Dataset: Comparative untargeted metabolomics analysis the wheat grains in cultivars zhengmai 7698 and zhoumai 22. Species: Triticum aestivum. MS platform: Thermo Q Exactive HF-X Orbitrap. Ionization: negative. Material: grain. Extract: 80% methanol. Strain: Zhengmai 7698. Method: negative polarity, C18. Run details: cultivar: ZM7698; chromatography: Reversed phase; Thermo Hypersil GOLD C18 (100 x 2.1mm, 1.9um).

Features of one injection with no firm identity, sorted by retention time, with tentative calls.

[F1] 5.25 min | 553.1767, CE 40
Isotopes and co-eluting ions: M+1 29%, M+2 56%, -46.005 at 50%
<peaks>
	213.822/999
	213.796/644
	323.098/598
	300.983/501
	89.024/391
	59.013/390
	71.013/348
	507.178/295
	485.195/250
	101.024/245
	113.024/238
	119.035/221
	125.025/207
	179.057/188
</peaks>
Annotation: Ion formula probably C22H33O16-.

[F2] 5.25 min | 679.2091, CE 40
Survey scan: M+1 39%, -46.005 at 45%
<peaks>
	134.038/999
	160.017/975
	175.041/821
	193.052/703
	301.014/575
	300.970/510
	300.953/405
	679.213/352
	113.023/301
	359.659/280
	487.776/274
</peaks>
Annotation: Ion formula probably C28H39O19-. A better scan would help confirm this.

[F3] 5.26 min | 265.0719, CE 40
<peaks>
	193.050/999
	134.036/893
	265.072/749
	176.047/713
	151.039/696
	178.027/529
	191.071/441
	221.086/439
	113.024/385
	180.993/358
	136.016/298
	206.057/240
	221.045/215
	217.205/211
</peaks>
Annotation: Losses from the precursor: C2H2O3 to 191.071. Ranked ion formulas (unconfirmed): C13H13O6-, score 0.94. The first would be C13H14O6 as [M-H]-. If C13H13O6-: fragment formulas: 221.045 C11H9O5-, 193.050 C10H9O4-, 191.071 C11H11O3-, 151.039 C8H7O3-, 113.024 C5H5O3-. The spectrum may be mixed.

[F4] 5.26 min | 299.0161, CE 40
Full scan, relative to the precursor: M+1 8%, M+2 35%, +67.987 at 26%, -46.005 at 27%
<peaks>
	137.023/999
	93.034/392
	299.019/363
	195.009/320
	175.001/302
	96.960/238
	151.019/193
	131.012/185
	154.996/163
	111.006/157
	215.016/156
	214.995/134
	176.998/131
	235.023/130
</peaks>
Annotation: Unassigned.

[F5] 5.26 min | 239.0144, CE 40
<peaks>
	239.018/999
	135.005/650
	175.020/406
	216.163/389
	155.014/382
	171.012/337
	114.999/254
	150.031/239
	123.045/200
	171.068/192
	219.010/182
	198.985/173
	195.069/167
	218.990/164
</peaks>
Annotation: No annotation. The spectrum may be mixed.

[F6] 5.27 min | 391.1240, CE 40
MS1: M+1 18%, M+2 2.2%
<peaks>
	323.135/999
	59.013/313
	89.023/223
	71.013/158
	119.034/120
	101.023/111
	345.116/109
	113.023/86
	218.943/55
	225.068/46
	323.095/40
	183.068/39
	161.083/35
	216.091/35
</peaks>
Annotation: Ion formula probably C14H24NaO11-. Another ion of the same compound would help confirm this.

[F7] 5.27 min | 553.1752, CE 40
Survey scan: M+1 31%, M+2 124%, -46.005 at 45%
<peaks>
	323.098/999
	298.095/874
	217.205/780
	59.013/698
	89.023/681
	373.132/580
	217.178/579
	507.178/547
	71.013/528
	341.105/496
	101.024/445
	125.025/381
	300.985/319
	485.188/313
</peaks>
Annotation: Ion formula probably C22H33O16-. A better scan would help confirm this.

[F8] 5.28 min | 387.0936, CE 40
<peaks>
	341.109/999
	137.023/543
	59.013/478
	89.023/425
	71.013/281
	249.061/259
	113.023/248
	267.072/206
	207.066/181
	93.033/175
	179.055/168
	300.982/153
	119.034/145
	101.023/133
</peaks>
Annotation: Unknown. The spectrum may be mixed.

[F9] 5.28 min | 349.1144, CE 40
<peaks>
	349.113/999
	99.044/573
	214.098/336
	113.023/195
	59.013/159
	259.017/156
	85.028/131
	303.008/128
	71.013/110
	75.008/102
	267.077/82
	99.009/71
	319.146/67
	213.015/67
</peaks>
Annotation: C14H21O10-; most likely C14H22O10 as [M-H]-. No structure assigned. The spectrum may be mixed.
Peak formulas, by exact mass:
  349.113 C14H21O10- precursor
  113.023 C5H5O3-
  99.044 C5H7O2-
  99.009 C4H3O3-
  85.028 C4H5O2-
  75.008 C2H3O3-
  71.013 C3H3O2-
  59.013 C2H3O2-

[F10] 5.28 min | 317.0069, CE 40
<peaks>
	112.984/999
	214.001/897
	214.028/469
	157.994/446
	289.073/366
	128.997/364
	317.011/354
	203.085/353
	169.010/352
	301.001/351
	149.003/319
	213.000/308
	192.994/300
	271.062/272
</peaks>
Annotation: Unassigned. The spectrum may be mixed.

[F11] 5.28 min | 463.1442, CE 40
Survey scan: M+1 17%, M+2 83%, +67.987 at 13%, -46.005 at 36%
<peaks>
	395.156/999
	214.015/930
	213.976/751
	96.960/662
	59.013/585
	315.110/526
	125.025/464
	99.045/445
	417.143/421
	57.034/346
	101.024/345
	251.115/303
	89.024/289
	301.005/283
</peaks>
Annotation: Composition C19H27O13-; not identified further. A better scan would help confirm this.

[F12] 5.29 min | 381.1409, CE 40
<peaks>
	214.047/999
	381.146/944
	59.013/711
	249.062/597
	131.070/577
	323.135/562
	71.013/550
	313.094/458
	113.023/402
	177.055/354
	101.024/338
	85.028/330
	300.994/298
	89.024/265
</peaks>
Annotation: Ranked ion formulas (unconfirmed): C16H21N4O7-, score 0.11. The spectrum may be mixed.

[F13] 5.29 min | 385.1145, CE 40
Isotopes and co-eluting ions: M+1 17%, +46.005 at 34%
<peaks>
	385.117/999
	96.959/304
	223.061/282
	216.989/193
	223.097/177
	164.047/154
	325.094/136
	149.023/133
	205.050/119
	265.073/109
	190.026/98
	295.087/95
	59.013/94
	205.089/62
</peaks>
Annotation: Losses from the precursor: C6H10O5 to 223.061, C6H12O6 to 205.050.

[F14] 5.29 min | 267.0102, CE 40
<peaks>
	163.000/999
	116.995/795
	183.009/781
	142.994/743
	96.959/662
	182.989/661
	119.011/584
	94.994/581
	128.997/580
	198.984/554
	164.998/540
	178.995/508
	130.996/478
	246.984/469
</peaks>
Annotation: Unassigned. The spectrum may be mixed.

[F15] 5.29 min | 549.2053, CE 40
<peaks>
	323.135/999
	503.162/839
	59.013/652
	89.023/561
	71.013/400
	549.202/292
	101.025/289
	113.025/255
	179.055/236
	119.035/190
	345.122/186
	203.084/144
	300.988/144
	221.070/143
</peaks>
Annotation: Unassigned. The spectrum may be mixed.
